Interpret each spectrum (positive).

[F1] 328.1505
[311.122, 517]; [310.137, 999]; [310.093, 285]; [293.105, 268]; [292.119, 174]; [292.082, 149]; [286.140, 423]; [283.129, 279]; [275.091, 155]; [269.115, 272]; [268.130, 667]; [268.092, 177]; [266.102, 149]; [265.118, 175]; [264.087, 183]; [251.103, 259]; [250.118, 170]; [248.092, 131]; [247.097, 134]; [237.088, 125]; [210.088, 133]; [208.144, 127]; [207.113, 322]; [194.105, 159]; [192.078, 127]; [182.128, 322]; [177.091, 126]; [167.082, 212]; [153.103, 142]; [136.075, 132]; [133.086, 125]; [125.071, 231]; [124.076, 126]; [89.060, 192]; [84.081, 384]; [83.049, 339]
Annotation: Neutral losses: C2H2O to 286.140, CH3NO to 283.129, C2H4O2 to 268.130, C8H13NO5 to 125.071. By mass alone: 167.082 C8H11N2O2+, 153.103 C8H13N2O+, 133.086 C6H13O3+, 125.071 C6H9N2O+, 124.076 C7H10NO+, 89.060 C4H9O2+, 84.081 C5H10N+, 83.049 C5H7O+. RT = 2.7 min

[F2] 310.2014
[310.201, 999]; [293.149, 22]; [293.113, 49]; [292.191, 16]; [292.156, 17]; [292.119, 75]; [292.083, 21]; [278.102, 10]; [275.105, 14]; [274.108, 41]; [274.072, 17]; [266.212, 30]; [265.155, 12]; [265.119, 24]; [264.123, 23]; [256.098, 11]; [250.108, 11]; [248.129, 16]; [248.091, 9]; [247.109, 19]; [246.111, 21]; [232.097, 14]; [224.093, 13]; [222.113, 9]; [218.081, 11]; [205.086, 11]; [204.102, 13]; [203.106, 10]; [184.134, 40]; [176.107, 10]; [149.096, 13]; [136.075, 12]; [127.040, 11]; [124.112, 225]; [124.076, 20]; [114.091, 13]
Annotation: Best ion formula, uncertain: C17H28NO4+. This scan alone may not settle the call. RT = 2.9 min.
Peak formulas, by exact mass: 114.091 = C6H12NO+ | 124.076 = C7H10NO+ | 124.112 = C8H14N+ | 127.040 = C6H7O3+ | 136.075 = C8H10NO+ | 149.096 = C10H13O+ | 176.107 = C11H14NO+ | 184.134 = C10H18NO2+ | 222.113 = C12H16NO3+ loss of C5H12O | 248.129 = C14H18NO3+ loss of C3H10O | 266.212 = C16H28NO2+ loss of CO2 | 292.191 = C17H26NO3+ loss of H2O | 310.201 = C17H28NO4+ (precursor)

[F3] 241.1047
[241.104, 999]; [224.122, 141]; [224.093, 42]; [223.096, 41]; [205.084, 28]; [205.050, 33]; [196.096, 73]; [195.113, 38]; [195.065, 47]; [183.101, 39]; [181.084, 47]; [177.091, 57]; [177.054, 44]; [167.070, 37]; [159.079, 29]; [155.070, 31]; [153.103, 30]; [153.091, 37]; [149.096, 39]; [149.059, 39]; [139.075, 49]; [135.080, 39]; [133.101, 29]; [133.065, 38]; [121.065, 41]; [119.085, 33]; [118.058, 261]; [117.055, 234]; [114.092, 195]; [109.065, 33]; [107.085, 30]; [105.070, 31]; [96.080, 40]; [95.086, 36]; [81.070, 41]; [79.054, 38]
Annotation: Best ion formula, uncertain: C10H18NaO5+. This spectrum alone may not be enough to confirm it. RT = 2.9 min.
Peak formulas, by exact mass: 79.054 = C6H7+ | 81.070 = C6H9+ | 95.086 = C7H11+ | 105.070 = C8H9+ | 107.085 = C8H11+ | 109.065 = C7H9O+ | 117.055 = C5H9O3+ | 119.085 = C9H11+ | 121.065 = C8H9O+ | 133.065 = C9H9O+ | 135.080 = C9H11O+ | 139.075 = C8H11O2+ | 149.059 = C9H9O2+ loss of CH9NaO3 | 149.096 = C10H13O+ loss of H5NaO4 | 153.091 = C9H13O2+ loss of CH5NaO3 | 155.070 = C8H11O3+ loss of C2H7NaO2 | 167.070 = C9H11O3+ loss of CH7NaO2 | 181.084 = C8H14NaO3+ loss of C2H4O2 | 183.101 = C10H15O3+ loss of H3NaO2 | 241.104 = C10H18NaO5+ (precursor)

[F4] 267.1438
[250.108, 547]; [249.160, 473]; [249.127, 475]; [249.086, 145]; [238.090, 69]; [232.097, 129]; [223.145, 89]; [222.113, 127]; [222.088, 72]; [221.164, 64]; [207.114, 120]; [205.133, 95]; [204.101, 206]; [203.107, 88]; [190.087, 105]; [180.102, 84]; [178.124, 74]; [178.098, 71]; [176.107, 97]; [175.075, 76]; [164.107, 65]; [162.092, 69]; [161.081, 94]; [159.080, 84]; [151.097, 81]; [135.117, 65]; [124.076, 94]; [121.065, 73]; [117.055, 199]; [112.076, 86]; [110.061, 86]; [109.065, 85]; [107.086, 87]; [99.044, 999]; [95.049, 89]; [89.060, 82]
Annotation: By mass alone: 164.107 C10H14NO+, 151.097 C6H15O4+, 124.076 C7H10NO+, 117.055 C5H9O3+, 112.076 C6H10NO+, 110.061 C6H8NO+, 89.060 C4H9O2+. RT = 3.0 min

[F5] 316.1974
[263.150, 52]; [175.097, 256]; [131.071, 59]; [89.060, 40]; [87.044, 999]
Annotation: Best ion formula, uncertain: C12H30NO8+. RT = 2.7 min.
Peak formulas, by exact mass: 87.044 = C4H7O2+ | 89.060 = C4H9O2+ | 131.071 = C6H11O3+ | 263.150 = C12H23O6+ loss of 2 H2O + NH3

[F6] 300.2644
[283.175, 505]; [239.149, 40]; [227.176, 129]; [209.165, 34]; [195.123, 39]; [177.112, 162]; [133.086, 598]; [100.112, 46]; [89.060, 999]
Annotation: By mass alone: 89.060 C4H9O2+. RT = 3.0 min

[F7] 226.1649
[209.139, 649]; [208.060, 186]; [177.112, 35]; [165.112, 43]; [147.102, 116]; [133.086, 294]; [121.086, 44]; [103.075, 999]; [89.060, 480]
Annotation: Likely COCCOCCOCCOCCO (C9H20O5, [M+NH4]+). Likely class: Organooxygen compounds. RT = 2.9 min.
Peak formulas, by exact mass: 89.060 = C4H9O2+ | 103.075 = C5H11O2+ (*CCOCCOC) | 121.086 = C5H13O3+ | 133.086 = C6H13O3+ loss of C3H11NO2 | 147.102 = C7H15O3+ (*CCOCCOCCOC) | 165.112 = C7H17O4+ loss of C2H7NO | 209.139 = C9H21O5+ loss of NH3
Possible structures for C9H20O5 [M+NH4]+ (probability): COCCOCCOCCOCCO 71% | not listed 29%

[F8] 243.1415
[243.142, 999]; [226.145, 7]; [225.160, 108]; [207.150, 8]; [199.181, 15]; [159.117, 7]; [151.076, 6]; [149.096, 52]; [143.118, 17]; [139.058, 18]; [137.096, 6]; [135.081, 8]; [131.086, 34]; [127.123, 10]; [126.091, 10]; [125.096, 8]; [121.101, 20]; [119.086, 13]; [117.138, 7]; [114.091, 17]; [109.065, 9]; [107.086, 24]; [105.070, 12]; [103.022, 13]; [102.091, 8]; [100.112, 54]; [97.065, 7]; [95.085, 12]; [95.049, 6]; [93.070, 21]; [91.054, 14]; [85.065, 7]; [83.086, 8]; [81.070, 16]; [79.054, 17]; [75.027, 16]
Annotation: By mass alone: 143.118 C7H15N2O+, 137.096 C9H13O+, 125.096 C8H13O+, 121.101 C9H13+, 117.138 C6H17N2+, 114.091 C6H12NO+, 109.065 C7H9O+, 107.086 C8H11+, 102.091 C5H12NO+, 97.065 C6H9O+, 95.085 C7H11+, 95.049 C6H7O+, 93.070 C7H9+, 85.065 C5H9O+, 83.086 C6H11+, 81.070 C6H9+, 79.054 C6H7+. RT = 2.8 min

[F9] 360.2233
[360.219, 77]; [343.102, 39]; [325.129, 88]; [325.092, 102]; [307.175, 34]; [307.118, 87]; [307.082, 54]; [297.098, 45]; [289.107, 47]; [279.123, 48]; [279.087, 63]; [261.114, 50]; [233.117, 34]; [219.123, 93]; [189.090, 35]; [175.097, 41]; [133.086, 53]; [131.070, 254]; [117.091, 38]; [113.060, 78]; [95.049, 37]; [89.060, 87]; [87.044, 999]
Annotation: Best ion formula, uncertain: C14H34NO9+. Another ion of the same compound would help confirm this. RT = 3.1 min.
Peak formulas, by exact mass: 87.044 = C4H7O2+ | 89.060 = C4H9O2+ | 113.060 = C6H9O2+ | 131.070 = C6H11O3+ | 133.086 = C6H13O3+ | 175.097 = C8H15O4+

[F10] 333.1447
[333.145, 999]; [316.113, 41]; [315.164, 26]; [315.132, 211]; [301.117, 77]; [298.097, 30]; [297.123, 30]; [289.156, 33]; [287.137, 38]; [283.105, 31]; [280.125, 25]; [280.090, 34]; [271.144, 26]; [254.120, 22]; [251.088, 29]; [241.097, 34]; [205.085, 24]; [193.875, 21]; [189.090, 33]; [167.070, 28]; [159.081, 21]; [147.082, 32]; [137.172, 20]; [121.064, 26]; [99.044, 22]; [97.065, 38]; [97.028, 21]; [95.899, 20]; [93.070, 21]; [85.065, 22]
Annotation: Best ion formula, uncertain: C17H21N2O5+. This scan alone may not settle the call. RT = 2.9 min

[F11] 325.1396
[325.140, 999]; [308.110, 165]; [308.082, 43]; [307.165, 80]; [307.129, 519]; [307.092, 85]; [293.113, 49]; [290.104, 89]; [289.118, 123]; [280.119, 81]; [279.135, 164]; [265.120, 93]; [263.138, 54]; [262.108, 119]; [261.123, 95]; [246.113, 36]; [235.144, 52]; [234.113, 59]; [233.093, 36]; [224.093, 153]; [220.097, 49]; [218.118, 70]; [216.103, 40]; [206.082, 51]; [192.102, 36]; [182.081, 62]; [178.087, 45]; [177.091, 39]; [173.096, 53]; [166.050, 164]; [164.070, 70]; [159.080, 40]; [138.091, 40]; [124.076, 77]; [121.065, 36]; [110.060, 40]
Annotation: C15H21N2O6+; most likely C15H20N2O6 as [M+H]+. No structure assigned. RT = 2.7 min.
Peak formulas, by exact mass: 110.060 = C6H8NO+ | 121.065 = C8H9O+ | 124.076 = C7H10NO+ | 138.091 = C8H12NO+ | 159.080 = C11H11O+ | 164.070 = C9H10NO2+ | 166.050 = C8H8NO3+ | 173.096 = C12H13O+ | 177.091 = C11H13O2+ | 178.087 = C10H12NO2+ | 182.081 = C9H12NO3+ | 192.102 = C11H14NO2+ | 206.082 = C11H12NO3+ | 216.103 = C13H14NO2+ | 218.118 = C13H16NO2+ | 220.097 = C12H14NO3+ | 234.113 = C13H16NO3+ loss of C2H5NO3 | 235.144 = C13H19N2O2+ loss of C2H2O4 | 246.113 = C14H16NO3+ loss of CH5NO3 | 261.123 = C14H17N2O3+ loss of CH2O2 + H2O | 262.108 = C14H16NO4+ loss of CH5NO2 | 279.135 = C14H19N2O4+ loss of CH2O2 | 280.119 = C14H18NO5+ loss of CH3NO | 289.118 = C15H17N2O4+ loss of 2 H2O | 293.113 = C14H17N2O5+ loss of CH4O | 307.129 = C15H19N2O5+ loss of H2O | 325.140 = C15H21N2O6+ (precursor)

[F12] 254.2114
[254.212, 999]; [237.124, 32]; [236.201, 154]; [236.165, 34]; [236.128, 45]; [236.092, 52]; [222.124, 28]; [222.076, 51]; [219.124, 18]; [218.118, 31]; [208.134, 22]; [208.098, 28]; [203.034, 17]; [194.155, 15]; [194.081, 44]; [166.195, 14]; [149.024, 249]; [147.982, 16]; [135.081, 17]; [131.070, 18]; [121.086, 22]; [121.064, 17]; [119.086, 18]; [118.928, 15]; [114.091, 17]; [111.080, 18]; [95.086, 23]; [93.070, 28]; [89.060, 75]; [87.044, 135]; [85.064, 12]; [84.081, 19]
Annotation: Best ion formula, uncertain: C15H28NO2+. RT = 2.7 min

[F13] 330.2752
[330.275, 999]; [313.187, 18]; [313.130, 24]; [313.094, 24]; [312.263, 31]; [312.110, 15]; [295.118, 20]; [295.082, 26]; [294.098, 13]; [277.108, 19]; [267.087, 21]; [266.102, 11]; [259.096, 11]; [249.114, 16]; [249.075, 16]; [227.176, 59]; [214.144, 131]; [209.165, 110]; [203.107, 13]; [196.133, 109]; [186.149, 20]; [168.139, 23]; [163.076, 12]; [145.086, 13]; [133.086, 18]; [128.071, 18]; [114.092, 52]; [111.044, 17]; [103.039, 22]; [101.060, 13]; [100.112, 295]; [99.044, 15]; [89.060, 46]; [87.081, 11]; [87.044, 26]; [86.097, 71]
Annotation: Best ion formula, uncertain: C17H36N3O3+. RT = 2.8 min.
Peak formulas, by exact mass: 86.097 = C5H12N+ | 87.044 = C4H7O2+ | 99.044 = C5H7O2+ | 100.112 = C6H14N+ | 101.060 = C5H9O2+ | 103.039 = C4H7O3+ | 111.044 = C6H7O2+ | 114.092 = C6H12NO+ | 128.071 = C6H10NO2+ | 145.086 = C7H13O3+ | 168.139 = C10H18NO+ | 186.149 = C10H20NO2+ | 214.144 = C11H20NO3+ | 227.176 = C12H23N2O2+ | 330.275 = C17H36N3O3+ (precursor)

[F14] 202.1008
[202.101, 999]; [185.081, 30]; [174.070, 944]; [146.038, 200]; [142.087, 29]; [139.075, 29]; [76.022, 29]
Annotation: C8H16N3OS+; most likely C8H15N3OS as [M+H]+. No structure assigned. RT = 2.8 min.
Peak formulas, by exact mass: 146.038 = C4H8N3OS+ loss of C4H8 | 174.070 = C6H12N3OS+ loss of C2H4 | 202.101 = C8H16N3OS+ (precursor)
Possible structures for C8H15N3OS [M+H]+ (probability): CCN=c1sn(CC)c(=O)n1CC (in silico) 7% | CCn1c(=O)n(CC)n(CC)c1=S (in silico) 4% | not listed 89%

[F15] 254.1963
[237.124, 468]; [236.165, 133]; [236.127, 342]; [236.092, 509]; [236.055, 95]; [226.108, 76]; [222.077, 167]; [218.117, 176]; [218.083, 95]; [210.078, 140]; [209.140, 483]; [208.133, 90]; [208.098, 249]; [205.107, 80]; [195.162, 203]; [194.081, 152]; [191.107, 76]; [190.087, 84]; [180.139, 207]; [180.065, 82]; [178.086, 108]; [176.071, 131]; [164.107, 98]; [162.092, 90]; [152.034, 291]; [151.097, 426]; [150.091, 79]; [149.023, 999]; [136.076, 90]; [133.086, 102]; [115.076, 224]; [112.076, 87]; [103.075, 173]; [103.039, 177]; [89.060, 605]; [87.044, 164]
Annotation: Best ion formula, uncertain: C11H28NO5+. This scan alone may not settle the call. RT = 2.9 min

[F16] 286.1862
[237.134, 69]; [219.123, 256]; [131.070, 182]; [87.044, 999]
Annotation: C11H28NO7+; most likely C11H24O7 as [M+NH4]+. No structure assigned. RT = 2.8 min.
Peak formulas, by exact mass: 87.044 = C4H7O2+ | 131.070 = C6H11O3+ | 219.123 = C10H19O5+ loss of CH9NO2 | 237.134 = C10H21O6+ loss of CH7NO
Possible structures for C11H24O7 [M+NH4]+ (probability): COC(O)COCCOCCOCCOCCO 15% | not listed 85%

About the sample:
Source given for the study: environmental samples
Instrument: Q Exactive
This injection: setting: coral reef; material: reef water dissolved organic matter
Data set: Moorea2021 Diel PearlJam Recharge
Tags: Coral reefs, DOM
